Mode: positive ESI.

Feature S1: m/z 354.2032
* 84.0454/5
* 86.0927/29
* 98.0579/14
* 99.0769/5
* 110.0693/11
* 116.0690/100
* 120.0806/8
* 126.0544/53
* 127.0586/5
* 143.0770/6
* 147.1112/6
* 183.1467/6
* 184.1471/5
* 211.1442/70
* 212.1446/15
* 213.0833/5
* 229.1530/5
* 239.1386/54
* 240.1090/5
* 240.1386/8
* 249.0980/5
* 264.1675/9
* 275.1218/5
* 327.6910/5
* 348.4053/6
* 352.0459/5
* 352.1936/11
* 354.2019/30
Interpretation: Tentative composition C17H28N3O5+. A better scan would help confirm this. tR 3.0 min.

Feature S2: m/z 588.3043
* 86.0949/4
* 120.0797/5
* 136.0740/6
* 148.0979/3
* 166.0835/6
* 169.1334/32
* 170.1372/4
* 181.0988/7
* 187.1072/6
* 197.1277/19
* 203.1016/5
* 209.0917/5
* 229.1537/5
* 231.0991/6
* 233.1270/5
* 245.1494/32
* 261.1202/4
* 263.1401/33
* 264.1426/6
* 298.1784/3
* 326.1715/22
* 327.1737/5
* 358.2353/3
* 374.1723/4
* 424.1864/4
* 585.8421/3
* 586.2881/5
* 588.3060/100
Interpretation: Low-mass fragments fit 169.1334 C9H17N2O+, 120.0797 C8H10N+. Possible markers: 120.0797 (phenylalanine immonium). Formula: undetermined. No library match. tR 3.0 min.

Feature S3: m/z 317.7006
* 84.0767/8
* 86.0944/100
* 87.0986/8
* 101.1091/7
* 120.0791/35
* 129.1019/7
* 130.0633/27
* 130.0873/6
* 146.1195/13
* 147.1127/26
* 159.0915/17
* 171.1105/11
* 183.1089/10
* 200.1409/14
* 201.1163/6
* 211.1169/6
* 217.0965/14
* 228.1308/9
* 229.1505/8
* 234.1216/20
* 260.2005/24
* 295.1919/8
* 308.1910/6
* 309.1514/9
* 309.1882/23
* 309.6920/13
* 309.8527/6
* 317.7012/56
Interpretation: Formula: undetermined. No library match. tR 3.0 min.

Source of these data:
Species: Mus musculus
Instrument: maXis
Preparation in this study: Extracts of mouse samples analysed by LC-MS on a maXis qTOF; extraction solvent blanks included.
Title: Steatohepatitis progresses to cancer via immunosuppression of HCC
